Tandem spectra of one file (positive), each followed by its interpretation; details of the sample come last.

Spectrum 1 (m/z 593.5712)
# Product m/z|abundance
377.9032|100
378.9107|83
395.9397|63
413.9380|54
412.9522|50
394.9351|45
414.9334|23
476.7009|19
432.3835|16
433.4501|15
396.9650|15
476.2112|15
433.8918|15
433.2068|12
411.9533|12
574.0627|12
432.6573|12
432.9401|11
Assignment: Reads as inorganic or metal-containing ion. (p = 0.65). Retention time: 152 s.

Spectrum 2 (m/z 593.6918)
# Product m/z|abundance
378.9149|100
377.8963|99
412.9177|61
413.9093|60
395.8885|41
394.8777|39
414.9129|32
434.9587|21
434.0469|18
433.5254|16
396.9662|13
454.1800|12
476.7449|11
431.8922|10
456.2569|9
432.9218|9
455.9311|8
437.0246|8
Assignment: Reads as inorganic or metal-containing ion. (p = 0.65). Retention time: 158 s.

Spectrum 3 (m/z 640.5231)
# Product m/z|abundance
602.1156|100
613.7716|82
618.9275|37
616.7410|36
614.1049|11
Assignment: Reads as inorganic or metal-containing ion. (p = 0.65). Retention time: 1176 s.

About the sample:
Species: Fungi
Mass spectrometer: amaZon X
Preparation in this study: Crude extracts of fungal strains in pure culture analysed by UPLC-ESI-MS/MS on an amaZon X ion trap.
Method: UPLC-ESI-MS/MS, amaZon X
Setting: root endosphere isolate
Material: crude extract of pure fungal culture
Project: Metabolomics-based chemotaxonomy of root endophytic fungi - UPLC-ESI-MS/MS dataset
